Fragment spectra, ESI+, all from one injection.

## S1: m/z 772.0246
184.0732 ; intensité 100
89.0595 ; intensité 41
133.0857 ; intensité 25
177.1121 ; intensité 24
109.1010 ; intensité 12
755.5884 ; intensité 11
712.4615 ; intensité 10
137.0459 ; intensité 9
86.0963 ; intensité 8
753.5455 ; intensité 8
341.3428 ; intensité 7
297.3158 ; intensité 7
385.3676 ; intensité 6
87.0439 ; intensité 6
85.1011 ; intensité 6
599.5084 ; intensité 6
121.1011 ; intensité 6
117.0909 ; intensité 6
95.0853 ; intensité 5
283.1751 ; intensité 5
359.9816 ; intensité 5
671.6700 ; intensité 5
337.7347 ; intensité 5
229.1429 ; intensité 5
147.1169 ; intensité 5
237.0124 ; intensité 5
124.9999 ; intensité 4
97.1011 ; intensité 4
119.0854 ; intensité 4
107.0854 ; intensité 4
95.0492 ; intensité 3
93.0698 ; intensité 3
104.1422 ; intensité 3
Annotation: Fragments with one fitting formula: 109.1010 C8H13+, 89.0595 C4H9O2+, 86.0963 C5H12N+. The spectrum may be mixed. tR 3.8 min. Collision energy 35.

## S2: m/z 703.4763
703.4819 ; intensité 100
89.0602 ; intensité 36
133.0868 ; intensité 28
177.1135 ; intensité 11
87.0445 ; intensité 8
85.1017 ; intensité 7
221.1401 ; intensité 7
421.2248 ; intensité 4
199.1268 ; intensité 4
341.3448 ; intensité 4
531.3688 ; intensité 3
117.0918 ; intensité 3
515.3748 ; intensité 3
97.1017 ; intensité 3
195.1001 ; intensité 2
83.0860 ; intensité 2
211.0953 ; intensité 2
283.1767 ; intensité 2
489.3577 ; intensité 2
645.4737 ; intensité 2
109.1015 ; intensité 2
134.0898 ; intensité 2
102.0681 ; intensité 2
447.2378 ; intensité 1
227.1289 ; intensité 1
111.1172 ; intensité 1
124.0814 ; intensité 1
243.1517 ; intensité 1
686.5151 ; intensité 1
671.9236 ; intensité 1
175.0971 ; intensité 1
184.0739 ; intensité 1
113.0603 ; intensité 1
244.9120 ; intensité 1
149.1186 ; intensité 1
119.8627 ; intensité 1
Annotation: Fragments with one fitting formula: 89.0602 C4H9O2+, 87.0445 C4H7O2+, 85.1017 C6H13+. The spectrum may be mixed. tR 3.8 min. Collision energy 35.

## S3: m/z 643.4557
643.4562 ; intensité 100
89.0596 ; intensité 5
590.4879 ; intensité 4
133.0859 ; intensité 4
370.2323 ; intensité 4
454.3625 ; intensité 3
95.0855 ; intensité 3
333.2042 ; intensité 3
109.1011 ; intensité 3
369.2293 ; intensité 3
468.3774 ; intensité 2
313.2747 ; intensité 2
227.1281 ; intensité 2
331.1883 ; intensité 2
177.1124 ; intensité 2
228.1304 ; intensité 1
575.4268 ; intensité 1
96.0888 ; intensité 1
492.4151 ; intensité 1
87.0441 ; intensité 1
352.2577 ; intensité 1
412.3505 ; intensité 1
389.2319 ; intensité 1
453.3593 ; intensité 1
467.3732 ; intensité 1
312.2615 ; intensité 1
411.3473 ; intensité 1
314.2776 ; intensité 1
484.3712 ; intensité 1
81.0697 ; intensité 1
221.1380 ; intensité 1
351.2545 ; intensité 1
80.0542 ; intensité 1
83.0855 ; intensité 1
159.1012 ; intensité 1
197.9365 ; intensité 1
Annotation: Best ion formula, uncertain: C37H64NaO7+. The spectrum may be mixed. tR 3.8 min. Collision energy 35.
Chance of each structure for C37H64O7 [M+Na]+: CCCCCCCCCCC(OC(C)=O)C1CCC(C2CCC(C(O)CCCCCCCCCCC3=CC(C)OC3=O)O2)O1, p=0.08 | guanacone, CCCCCCCCCCC(O)C1CCC(C2CCC(C(O)CCCCC(=O)CCCCCCCC3=CC(C)OC3=O)O2)O1, p=0.05 | CCCCCCCCCCC(O)C1CCC(C2CCC(C(O)CCCCCCCCCCC(=O)CC3=CC(C)OC3=O)O2)O1, p=0.04 | Mosinone A, CCCCCCCCCCC=CCCC(O)C1CCC(C(O)CCCCCC(=O)CCCCC2CC(CC(C)=O)C(=O)O2)O1, p=0.03 | something else, p=0.80

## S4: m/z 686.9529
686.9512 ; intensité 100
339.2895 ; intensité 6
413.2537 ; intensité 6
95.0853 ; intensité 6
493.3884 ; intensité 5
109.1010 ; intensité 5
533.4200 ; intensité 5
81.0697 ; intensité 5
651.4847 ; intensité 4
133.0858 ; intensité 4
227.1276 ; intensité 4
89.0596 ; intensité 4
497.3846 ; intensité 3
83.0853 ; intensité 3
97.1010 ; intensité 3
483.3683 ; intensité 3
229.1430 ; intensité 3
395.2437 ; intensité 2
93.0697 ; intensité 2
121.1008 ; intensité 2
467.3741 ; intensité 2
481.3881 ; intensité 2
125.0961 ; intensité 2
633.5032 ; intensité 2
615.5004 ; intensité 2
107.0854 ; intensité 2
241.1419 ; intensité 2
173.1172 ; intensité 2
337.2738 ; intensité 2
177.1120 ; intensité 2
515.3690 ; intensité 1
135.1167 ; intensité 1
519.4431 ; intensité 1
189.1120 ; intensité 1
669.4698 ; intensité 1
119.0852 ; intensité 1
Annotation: Fragments with one fitting formula: 109.1010 C8H13+, 95.0853 C7H11+, 81.0697 C6H9+. tR 3.8 min. Collision energy 35.

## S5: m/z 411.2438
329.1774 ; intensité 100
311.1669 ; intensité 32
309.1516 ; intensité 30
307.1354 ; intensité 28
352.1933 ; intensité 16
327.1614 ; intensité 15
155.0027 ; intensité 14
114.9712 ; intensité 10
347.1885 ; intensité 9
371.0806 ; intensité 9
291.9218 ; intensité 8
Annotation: Tentative formulas, best first: C28H31N2O+ (68% of fragment height). tR 3.8 min. Collision energy 35.

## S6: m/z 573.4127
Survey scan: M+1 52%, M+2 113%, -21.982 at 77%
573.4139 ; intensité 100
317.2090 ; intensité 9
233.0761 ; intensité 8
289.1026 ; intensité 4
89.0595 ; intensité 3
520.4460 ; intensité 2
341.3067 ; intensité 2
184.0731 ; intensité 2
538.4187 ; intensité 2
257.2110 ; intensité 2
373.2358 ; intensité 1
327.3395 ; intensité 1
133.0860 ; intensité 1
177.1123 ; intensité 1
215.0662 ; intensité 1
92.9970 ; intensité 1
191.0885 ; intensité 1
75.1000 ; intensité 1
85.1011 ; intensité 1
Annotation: Fragments with one fitting formula: 89.0595 C4H9O2+, 85.1011 C6H13+. tR 3.8 min. Collision energy 35.

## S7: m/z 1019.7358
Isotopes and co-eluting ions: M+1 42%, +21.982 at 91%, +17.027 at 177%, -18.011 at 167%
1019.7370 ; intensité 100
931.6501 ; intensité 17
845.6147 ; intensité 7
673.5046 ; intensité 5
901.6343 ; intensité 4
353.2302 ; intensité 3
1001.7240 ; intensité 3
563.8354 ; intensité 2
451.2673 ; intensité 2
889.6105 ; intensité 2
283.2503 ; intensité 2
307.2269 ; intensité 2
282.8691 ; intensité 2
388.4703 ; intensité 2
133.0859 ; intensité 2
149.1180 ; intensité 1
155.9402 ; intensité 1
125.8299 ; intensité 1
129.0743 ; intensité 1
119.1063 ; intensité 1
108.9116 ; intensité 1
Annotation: Neutral losses: H2O to 1001.7240. Best ion formula, uncertain: C58H105N2O8P2+. This ion alone may not settle the call. tR 3.8 min. Collision energy 35.

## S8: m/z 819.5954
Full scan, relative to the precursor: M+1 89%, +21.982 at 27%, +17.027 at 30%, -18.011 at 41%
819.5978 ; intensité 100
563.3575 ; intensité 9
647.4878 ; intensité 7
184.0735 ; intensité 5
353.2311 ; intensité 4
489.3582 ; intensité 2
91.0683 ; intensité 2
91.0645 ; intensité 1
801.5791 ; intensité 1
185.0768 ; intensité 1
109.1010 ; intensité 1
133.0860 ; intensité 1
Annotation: Fragments with one fitting formula: 109.1010 C8H13+. tR 3.8 min. Collision energy 35.

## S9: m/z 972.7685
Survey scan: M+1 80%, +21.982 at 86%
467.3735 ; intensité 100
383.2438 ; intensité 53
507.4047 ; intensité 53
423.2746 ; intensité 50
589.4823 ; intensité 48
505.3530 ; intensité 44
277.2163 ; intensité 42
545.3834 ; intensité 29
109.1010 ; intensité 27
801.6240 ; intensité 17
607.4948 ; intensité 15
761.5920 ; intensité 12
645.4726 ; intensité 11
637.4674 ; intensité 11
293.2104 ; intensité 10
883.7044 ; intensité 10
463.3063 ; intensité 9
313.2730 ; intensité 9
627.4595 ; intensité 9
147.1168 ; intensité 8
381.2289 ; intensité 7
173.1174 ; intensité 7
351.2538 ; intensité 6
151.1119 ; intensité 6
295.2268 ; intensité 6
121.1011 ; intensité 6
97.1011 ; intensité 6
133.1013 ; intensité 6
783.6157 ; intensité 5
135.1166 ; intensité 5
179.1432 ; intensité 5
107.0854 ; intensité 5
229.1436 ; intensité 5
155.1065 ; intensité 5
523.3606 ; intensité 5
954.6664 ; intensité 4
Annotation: Fragments with one fitting formula: 173.1174 C9H17O3+, 147.1168 C11H15+, 109.1010 C8H13+. tR 3.8 min. Collision energy 35.

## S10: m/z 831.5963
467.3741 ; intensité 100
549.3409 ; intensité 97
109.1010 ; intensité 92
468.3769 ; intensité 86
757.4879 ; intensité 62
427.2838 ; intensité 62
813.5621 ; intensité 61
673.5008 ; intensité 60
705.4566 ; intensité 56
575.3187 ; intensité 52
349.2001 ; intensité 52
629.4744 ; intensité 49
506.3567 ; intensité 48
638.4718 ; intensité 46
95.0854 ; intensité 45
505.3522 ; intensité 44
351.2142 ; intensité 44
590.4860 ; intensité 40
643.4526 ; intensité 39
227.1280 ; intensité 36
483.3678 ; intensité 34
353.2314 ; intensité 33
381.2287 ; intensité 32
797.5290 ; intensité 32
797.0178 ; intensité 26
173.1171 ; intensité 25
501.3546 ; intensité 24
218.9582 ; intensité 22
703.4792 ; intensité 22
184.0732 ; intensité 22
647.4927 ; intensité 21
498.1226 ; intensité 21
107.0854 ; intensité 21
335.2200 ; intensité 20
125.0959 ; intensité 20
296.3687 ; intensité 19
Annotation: Fragments with one fitting formula: 173.1171 C9H17O3+, 109.1010 C8H13+, 95.0854 C7H11+. tR 3.8 min. Collision energy 35.

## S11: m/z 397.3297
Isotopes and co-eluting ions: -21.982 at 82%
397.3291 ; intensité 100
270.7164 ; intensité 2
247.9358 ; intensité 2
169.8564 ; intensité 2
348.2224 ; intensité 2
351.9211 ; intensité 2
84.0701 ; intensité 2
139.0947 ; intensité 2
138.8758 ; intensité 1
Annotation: Best ion formula, uncertain: C22H46NaO4+. This ion alone may not settle the call. tR 3.8 min. Collision energy 35.

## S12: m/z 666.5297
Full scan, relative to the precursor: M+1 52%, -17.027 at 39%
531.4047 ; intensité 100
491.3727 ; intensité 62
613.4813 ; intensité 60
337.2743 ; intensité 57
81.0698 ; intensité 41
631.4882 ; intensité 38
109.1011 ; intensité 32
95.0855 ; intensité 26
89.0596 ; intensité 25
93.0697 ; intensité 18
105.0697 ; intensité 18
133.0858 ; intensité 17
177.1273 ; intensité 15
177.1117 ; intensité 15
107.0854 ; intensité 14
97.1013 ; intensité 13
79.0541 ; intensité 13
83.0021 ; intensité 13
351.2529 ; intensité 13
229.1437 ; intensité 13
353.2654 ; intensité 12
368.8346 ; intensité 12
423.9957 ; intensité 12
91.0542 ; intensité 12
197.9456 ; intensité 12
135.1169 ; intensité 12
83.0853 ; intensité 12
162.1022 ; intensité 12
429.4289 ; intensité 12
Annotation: Best ion formula, uncertain: C39H72NO7+. tR 3.9 min. Collision energy 35.

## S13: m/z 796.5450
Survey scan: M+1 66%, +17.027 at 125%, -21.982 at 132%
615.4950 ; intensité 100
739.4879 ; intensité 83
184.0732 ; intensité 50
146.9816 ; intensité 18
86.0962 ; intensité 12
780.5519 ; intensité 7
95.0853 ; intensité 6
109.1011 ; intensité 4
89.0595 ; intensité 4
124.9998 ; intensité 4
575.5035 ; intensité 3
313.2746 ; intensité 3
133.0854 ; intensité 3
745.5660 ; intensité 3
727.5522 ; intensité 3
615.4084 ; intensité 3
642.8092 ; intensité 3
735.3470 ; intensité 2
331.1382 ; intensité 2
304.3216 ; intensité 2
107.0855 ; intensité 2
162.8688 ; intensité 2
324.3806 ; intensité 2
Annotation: Tentatively the lipid PC 34:2;O (C42H80NO9P, [M+Na]+). This spectrum alone may not be enough to confirm it. tR 3.9 min. Collision energy 35.

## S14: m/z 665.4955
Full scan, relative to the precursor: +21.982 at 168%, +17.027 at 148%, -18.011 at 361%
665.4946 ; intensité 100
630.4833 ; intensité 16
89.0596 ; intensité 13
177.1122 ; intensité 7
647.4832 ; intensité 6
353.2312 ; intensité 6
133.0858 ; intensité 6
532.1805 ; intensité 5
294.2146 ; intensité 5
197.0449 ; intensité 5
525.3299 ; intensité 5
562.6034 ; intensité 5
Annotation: Neutral losses: H2O to 647.4832. Best ion formula, uncertain: C37H70NaO8+. This spectrum alone may not be enough to confirm it. tR 3.9 min. Collision energy 35.

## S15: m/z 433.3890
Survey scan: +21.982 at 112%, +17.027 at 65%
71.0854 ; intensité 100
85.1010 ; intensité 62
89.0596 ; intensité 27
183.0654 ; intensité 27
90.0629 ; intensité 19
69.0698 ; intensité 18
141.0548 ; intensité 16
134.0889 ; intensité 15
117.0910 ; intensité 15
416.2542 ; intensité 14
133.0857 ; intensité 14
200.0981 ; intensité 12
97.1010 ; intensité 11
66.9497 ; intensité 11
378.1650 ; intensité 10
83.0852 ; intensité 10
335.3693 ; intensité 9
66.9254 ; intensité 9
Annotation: Best ion formula, uncertain: C25H53O5+. This scan alone may not settle the call. tR 3.9 min. Collision energy 35.
Chance of each structure for C25H52O5 [M+H]+: 2-[2-[2-(2-heptadecoxyethoxy)ethoxy]ethoxy]ethanol, CCCCCCCCCCCCCCCCCOCCOCCOCCOCCO, p=0.11 | 1-[2-[2-[2-(2-pentoxyethoxy)ethoxy]ethoxy]ethoxy]dodecane, CCCCCCCCCCCCOCCOCCOCCOCCOCCCCC, p=0.04 | something else, p=0.85

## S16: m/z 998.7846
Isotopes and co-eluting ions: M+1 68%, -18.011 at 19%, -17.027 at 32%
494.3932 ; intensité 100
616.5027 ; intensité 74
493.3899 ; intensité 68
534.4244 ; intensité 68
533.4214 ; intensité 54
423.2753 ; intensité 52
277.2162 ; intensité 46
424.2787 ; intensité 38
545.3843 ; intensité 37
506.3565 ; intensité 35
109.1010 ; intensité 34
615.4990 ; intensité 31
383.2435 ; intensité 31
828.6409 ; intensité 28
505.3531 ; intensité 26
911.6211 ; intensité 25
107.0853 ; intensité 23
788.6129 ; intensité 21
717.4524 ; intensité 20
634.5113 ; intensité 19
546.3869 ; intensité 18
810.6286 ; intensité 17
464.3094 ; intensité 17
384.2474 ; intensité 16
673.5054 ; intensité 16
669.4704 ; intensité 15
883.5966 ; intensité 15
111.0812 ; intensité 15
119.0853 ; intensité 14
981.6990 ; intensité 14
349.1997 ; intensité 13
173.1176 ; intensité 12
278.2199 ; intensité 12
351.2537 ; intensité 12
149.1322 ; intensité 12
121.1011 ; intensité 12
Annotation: Fragments with one fitting formula: 119.0853 C9H11+, 109.1010 C8H13+, 107.0853 C8H11+. tR 3.9 min. Collision energy 35.

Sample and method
Source: Homo sapiens
Acquired on: Obitrap ID-X Tribrid
Sample metadata: time: 2-10 days (fresh, pre-placement); decomposition stage: Fresh; material: tibial bone; clinical group: deceased body donor; method: reversed-phase C18, positive ESI, lipidomics
Data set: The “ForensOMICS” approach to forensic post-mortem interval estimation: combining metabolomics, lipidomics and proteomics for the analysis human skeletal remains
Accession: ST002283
